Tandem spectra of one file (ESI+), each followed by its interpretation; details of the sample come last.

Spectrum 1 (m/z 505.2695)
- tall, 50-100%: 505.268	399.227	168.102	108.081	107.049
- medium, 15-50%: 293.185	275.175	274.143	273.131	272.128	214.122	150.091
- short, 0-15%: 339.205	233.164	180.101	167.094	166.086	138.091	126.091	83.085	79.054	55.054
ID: Best ion formula, uncertain: C30H37N2O5+. Confidence 0.77. Eluted at 4.8 min.
Peak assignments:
  m/z 55.054 C4H7+
  m/z 79.054 C6H7+
  m/z 83.085 C6H11+
  m/z 107.049 C7H7O+
  m/z 108.081 C7H10N+
  m/z 126.091 C7H12NO+
  m/z 138.091 C8H12NO+
  m/z 150.091 C9H12NO+
  m/z 166.086 C9H12NO2+
  m/z 168.102 C9H14NO2+
  m/z 180.101 C10H14NO2+
  m/z 214.122 C14H16NO+
  m/z 233.164 C14H21N2O+
  m/z 272.128 C16H18NO3+
  m/z 274.143 C16H20NO3+
  m/z 275.175 C16H23N2O2+
  m/z 293.185 C16H25N2O3+
  m/z 339.205 C21H27N2O2+
  m/z 399.227 C23H31N2O4+
  m/z 505.268 C30H37N2O5+ (precursor)

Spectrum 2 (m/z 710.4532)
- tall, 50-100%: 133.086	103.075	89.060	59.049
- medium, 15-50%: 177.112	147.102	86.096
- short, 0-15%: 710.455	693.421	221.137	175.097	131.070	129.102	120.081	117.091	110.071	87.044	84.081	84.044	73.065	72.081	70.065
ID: Tentatively COCCOCCOCCOCCOCCOCCOCCOCCOCCOCCOCCOCCOCCOCCOCCO (C31H64O16, [M+NH4]+). Confidence 0.51. Eluted at 4.8 min.
Possible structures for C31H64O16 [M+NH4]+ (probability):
  COCCOCCOCCOCCOCCOCCOCCOCCOCCOCCOCCOCCOCCOCCOCCO: 0.51
  none of these: 0.49
Peak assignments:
  m/z 59.049 C3H7O+
  m/z 73.065 C4H9O+
  m/z 87.044 C4H7O2+
  m/z 89.060 C4H9O2+
  m/z 103.075 C5H11O2+
  m/z 133.086 C6H13O3+
  m/z 147.102 C7H15O3+
  m/z 175.097 C8H15O4+
  m/z 177.112 C8H17O4+
  m/z 710.455 C31H68NO16+ (precursor)

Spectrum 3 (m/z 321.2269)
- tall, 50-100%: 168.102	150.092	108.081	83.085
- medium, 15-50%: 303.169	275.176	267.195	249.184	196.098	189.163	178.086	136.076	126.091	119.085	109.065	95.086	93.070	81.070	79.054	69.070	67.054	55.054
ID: Ion formula C16H33O6+; adduct and structure open. This scan alone may not settle the call. Much of the strong signal is not assigned to this ion. Eluted at 4.8 min.

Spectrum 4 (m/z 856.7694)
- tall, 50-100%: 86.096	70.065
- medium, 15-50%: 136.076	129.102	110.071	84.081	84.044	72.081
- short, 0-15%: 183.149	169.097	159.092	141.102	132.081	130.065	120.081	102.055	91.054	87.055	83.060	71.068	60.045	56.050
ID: Low-mass fragments fit 159.092 C10H11N2+, 141.102 C7H13N2O+, 136.076 C8H10NO+, 130.065 C9H8N+, 129.102 C6H13N2O+, 120.081 C8H10N+, 110.071 C5H8N3+, 102.055 C4H8NO2+, 91.054 C7H7+, 87.055 C3H7N2O+, 86.096 C5H12N+, 84.081 C5H10N+, 84.044 C4H6NO+, 83.060 C4H7N2+, 72.081 C4H10N+, 70.065 C4H8N+, 60.045 C2H6NO+, 56.050 C3H6N+. Eluted at 4.8 min.

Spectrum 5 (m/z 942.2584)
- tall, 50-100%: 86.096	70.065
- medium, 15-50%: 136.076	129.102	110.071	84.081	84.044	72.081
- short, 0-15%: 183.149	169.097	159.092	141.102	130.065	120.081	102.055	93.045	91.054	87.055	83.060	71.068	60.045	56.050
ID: Low-mass fragments fit 159.092 C10H11N2+, 141.102 C7H13N2O+, 136.076 C8H10NO+, 130.065 C9H8N+, 129.102 C6H13N2O+, 120.081 C8H10N+, 110.071 C5H8N3+, 102.055 C4H8NO2+, 87.055 C3H7N2O+, 86.096 C5H12N+, 84.081 C5H10N+, 84.044 C4H6NO+, 83.060 C4H7N2+, 72.081 C4H10N+, 70.065 C4H8N+, 60.045 C2H6NO+, 56.050 C3H6N+. Eluted at 4.8 min.

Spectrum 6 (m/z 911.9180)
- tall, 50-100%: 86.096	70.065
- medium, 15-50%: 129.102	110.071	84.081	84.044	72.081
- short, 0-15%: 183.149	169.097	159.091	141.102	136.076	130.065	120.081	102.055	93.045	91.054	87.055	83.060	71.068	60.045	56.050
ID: Low-mass fragments fit 159.091 C10H11N2+, 136.076 C8H10NO+, 130.065 C9H8N+, 129.102 C6H13N2O+, 120.081 C8H10N+, 110.071 C5H8N3+, 102.055 C4H8NO2+, 91.054 C7H7+, 87.055 C3H7N2O+, 86.096 C5H12N+, 84.081 C5H10N+, 84.044 C4H6NO+, 83.060 C4H7N2+, 72.081 C4H10N+, 70.065 C4H8N+, 60.045 C2H6NO+, 56.050 C3H6N+. Eluted at 4.8 min.

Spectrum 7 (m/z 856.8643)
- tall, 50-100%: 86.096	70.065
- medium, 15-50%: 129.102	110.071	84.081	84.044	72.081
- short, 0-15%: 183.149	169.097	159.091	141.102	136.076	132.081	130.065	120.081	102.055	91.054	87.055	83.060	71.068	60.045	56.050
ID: Low-mass fragments fit 159.091 C10H11N2+, 136.076 C8H10NO+, 130.065 C9H8N+, 129.102 C6H13N2O+, 120.081 C8H10N+, 110.071 C5H8N3+, 102.055 C4H8NO2+, 91.054 C7H7+, 87.055 C3H7N2O+, 86.096 C5H12N+, 84.081 C5H10N+, 84.044 C4H6NO+, 83.060 C4H7N2+, 72.081 C4H10N+, 70.065 C4H8N+, 60.045 C2H6NO+, 56.050 C3H6N+. Eluted at 4.8 min.

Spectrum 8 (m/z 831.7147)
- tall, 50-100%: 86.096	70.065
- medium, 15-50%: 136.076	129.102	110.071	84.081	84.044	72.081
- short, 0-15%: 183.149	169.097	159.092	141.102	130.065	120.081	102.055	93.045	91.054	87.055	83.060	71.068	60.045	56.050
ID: Low-mass fragments fit 159.092 C10H11N2+, 136.076 C8H10NO+, 130.065 C9H8N+, 129.102 C6H13N2O+, 120.081 C8H10N+, 110.071 C5H8N3+, 102.055 C4H8NO2+, 91.054 C7H7+, 87.055 C3H7N2O+, 86.096 C5H12N+, 84.081 C5H10N+, 84.044 C4H6NO+, 83.060 C4H7N2+, 72.081 C4H10N+, 70.065 C4H8N+, 60.045 C2H6NO+, 56.050 C3H6N+. Eluted at 4.8 min.

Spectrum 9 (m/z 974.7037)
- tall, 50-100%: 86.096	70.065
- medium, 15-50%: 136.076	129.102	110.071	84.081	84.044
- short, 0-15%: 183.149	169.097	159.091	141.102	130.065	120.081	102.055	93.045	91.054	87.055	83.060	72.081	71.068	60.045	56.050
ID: Low-mass fragments fit 159.091 C10H11N2+, 141.102 C7H13N2O+, 136.076 C8H10NO+, 130.065 C9H8N+, 129.102 C6H13N2O+, 120.081 C8H10N+, 110.071 C5H8N3+, 102.055 C4H8NO2+, 91.054 C7H7+, 87.055 C3H7N2O+, 86.096 C5H12N+, 84.081 C5H10N+, 84.044 C4H6NO+, 83.060 C4H7N2+, 72.081 C4H10N+, 70.065 C4H8N+, 60.045 C2H6NO+, 56.050 C3H6N+. Eluted at 4.8 min.

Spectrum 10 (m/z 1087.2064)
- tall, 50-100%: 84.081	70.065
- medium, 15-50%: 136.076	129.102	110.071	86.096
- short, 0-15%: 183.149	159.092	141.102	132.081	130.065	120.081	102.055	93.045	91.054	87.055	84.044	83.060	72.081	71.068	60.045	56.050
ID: Low-mass fragments fit 159.092 C10H11N2+, 136.076 C8H10NO+, 132.081 C9H10N+, 130.065 C9H8N+, 129.102 C6H13N2O+, 120.081 C8H10N+, 110.071 C5H8N3+, 91.054 C7H7+, 86.096 C5H12N+, 84.081 C5H10N+, 84.044 C4H6NO+, 83.060 C4H7N2+, 72.081 C4H10N+, 70.065 C4H8N+, 60.045 C2H6NO+, 56.050 C3H6N+. Eluted at 4.9 min.

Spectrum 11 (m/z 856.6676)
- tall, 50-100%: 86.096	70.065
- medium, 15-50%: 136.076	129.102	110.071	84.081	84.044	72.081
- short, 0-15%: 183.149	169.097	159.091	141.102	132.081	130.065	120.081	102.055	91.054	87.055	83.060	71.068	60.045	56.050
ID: Low-mass fragments fit 159.091 C10H11N2+, 141.102 C7H13N2O+, 136.076 C8H10NO+, 130.065 C9H8N+, 129.102 C6H13N2O+, 120.081 C8H10N+, 110.071 C5H8N3+, 102.055 C4H8NO2+, 91.054 C7H7+, 87.055 C3H7N2O+, 86.096 C5H12N+, 84.081 C5H10N+, 84.044 C4H6NO+, 83.060 C4H7N2+, 72.081 C4H10N+, 70.065 C4H8N+, 60.045 C2H6NO+, 56.050 C3H6N+. Eluted at 4.9 min.

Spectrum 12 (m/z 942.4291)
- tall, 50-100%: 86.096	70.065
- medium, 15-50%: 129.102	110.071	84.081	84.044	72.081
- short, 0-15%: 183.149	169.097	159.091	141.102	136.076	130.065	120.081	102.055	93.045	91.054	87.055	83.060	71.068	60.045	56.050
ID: Low-mass fragments fit 159.091 C10H11N2+, 136.076 C8H10NO+, 130.065 C9H8N+, 129.102 C6H13N2O+, 120.081 C8H10N+, 110.071 C5H8N3+, 102.055 C4H8NO2+, 91.054 C7H7+, 87.055 C3H7N2O+, 86.096 C5H12N+, 84.081 C5H10N+, 84.044 C4H6NO+, 83.060 C4H7N2+, 72.081 C4H10N+, 70.065 C4H8N+, 60.045 C2H6NO+, 56.050 C3H6N+. Eluted at 4.9 min.

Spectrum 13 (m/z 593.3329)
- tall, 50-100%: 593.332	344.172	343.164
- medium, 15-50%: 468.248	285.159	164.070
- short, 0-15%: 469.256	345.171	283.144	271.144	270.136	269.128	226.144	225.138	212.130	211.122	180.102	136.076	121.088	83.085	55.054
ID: Likely formula C33H44N4O6 ([M+H]+, ion C33H45N4O6+). Confidence 0.74. Eluted at 4.9 min.
Possible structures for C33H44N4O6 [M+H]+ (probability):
  CCC1=C(C)C(CC2=NC(=Cc3[nH]c(CC4NC(=O)C(C)C4CC)c(C)c3CCC(=O)O)C(CCC(=O)O)=C2C)NC1=O (in silico): 0.17
  none of these: 0.83
Peak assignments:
  m/z 136.076 C8H10NO+
  m/z 164.070 C9H10NO2+
  m/z 180.102 C10H14NO2+
  m/z 211.122 C14H15N2+
  m/z 225.138 C15H17N2+
  m/z 269.128 C16H17N2O2+
  m/z 271.144 C16H19N2O2+
  m/z 283.144 C17H19N2O2+
  m/z 285.159 C17H21N2O2+
  m/z 343.164 C19H23N2O4+
  m/z 344.172 C19H24N2O4+•
  m/z 468.248 C26H34N3O5+
  m/z 593.332 C33H45N4O6+ (precursor)

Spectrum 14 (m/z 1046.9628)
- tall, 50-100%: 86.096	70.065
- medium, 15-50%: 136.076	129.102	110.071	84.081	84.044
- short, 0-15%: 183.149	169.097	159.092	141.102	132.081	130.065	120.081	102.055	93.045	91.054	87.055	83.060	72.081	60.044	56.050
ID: Low-mass fragments fit 159.092 C10H11N2+, 141.102 C7H13N2O+, 136.076 C8H10NO+, 130.065 C9H8N+, 129.102 C6H13N2O+, 120.081 C8H10N+, 110.071 C5H8N3+, 102.055 C4H8NO2+, 91.054 C7H7+, 87.055 C3H7N2O+, 86.096 C5H12N+, 84.081 C5H10N+, 84.044 C4H6NO+, 83.060 C4H7N2+, 72.081 C4H10N+, 70.065 C4H8N+, 60.044 C2H6NO+, 56.050 C3H6N+. Eluted at 4.9 min.

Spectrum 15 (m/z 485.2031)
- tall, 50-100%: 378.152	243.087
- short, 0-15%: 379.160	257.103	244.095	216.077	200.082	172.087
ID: Low-mass fragments fit 172.087 C10H10N3+. Candidate ion formulas, none certain: C24H29N4O7+ 0.23. Eluted at 4.9 min.

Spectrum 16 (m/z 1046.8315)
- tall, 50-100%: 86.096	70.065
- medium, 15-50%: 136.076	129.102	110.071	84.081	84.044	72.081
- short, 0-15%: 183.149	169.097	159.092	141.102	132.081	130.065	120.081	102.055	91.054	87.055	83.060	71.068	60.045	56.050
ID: Low-mass fragments fit 159.092 C10H11N2+, 136.076 C8H10NO+, 130.065 C9H8N+, 129.102 C6H13N2O+, 120.081 C8H10N+, 110.071 C5H8N3+, 91.054 C7H7+, 87.055 C3H7N2O+, 86.096 C5H12N+, 84.081 C5H10N+, 84.044 C4H6NO+, 83.060 C4H7N2+, 72.081 C4H10N+, 70.065 C4H8N+, 60.045 C2H6NO+, 56.050 C3H6N+. Eluted at 4.9 min.

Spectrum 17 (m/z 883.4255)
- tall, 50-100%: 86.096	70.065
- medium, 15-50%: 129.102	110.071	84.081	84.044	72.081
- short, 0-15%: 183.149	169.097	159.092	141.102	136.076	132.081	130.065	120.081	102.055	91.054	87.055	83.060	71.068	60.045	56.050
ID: Low-mass fragments fit 159.092 C10H11N2+, 141.102 C7H13N2O+, 136.076 C8H10NO+, 130.065 C9H8N+, 129.102 C6H13N2O+, 120.081 C8H10N+, 110.071 C5H8N3+, 102.055 C4H8NO2+, 87.055 C3H7N2O+, 86.096 C5H12N+, 84.081 C5H10N+, 84.044 C4H6NO+, 83.060 C4H7N2+, 72.081 C4H10N+, 70.065 C4H8N+, 60.045 C2H6NO+, 56.050 C3H6N+. Eluted at 4.9 min.

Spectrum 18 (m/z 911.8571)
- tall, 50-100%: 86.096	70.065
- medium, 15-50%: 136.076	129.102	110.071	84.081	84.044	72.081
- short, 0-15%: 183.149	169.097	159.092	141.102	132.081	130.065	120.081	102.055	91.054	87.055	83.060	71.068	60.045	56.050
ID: Low-mass fragments fit 159.092 C10H11N2+, 141.102 C7H13N2O+, 136.076 C8H10NO+, 130.065 C9H8N+, 129.102 C6H13N2O+, 120.081 C8H10N+, 110.071 C5H8N3+, 102.055 C4H8NO2+, 91.054 C7H7+, 87.055 C3H7N2O+, 86.096 C5H12N+, 84.081 C5H10N+, 84.044 C4H6NO+, 83.060 C4H7N2+, 72.081 C4H10N+, 70.065 C4H8N+, 60.045 C2H6NO+, 56.050 C3H6N+. Eluted at 4.9 min.

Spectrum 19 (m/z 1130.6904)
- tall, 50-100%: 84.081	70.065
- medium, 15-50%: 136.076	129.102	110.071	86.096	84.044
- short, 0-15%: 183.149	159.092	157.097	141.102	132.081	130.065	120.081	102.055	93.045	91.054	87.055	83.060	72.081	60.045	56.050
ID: Low-mass fragments fit 159.092 C10H11N2+, 141.102 C7H13N2O+, 136.076 C8H10NO+, 132.081 C9H10N+, 130.065 C9H8N+, 129.102 C6H13N2O+, 120.081 C8H10N+, 110.071 C5H8N3+, 102.055 C4H8NO2+, 91.054 C7H7+, 87.055 C3H7N2O+, 86.096 C5H12N+, 84.081 C5H10N+, 84.044 C4H6NO+, 83.060 C4H7N2+, 72.081 C4H10N+, 70.065 C4H8N+, 60.045 C2H6NO+, 56.050 C3H6N+. Eluted at 4.9 min.

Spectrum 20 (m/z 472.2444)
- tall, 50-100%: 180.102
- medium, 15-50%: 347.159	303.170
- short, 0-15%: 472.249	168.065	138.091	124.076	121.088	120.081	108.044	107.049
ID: Candidate ion formulas, none certain: C25H34N3O6+ 0.56. If right, neutral C25H33N3O6, [M+H]+. Under C25H34N3O6+: assigned ions: 347.159 C18H23N2O5+, 303.170 C17H23N2O3+, 180.102 C10H14NO2+, 168.065 C8H10NO3+, 138.091 C8H12NO+, 124.076 C7H10NO+, 120.081 C8H10N+, 108.044 C6H6NO+, 107.049 C7H7O+. Eluted at 4.9 min.

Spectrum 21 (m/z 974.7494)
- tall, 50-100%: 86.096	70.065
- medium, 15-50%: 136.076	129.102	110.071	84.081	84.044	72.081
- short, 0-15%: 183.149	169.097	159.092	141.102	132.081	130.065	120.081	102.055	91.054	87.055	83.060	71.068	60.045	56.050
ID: Low-mass fragments fit 159.092 C10H11N2+, 141.102 C7H13N2O+, 136.076 C8H10NO+, 130.065 C9H8N+, 129.102 C6H13N2O+, 120.081 C8H10N+, 110.071 C5H8N3+, 102.055 C4H8NO2+, 91.054 C7H7+, 87.055 C3H7N2O+, 86.096 C5H12N+, 84.081 C5H10N+, 84.044 C4H6NO+, 83.060 C4H7N2+, 72.081 C4H10N+, 70.065 C4H8N+, 60.045 C2H6NO+, 56.050 C3H6N+. Eluted at 4.9 min.

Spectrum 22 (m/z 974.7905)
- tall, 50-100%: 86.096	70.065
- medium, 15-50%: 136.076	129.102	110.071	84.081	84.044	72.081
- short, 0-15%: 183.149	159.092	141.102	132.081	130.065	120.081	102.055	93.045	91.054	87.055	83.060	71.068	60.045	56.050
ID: Low-mass fragments fit 159.092 C10H11N2+, 136.076 C8H10NO+, 130.065 C9H8N+, 129.102 C6H13N2O+, 120.081 C8H10N+, 110.071 C5H8N3+, 102.055 C4H8NO2+, 86.096 C5H12N+, 84.081 C5H10N+, 84.044 C4H6NO+, 83.060 C4H7N2+, 72.081 C4H10N+, 70.065 C4H8N+, 60.045 C2H6NO+, 56.050 C3H6N+. Eluted at 4.9 min.

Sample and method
Organism or sample type: Mus musculus
Instrument: Q Exactive
Study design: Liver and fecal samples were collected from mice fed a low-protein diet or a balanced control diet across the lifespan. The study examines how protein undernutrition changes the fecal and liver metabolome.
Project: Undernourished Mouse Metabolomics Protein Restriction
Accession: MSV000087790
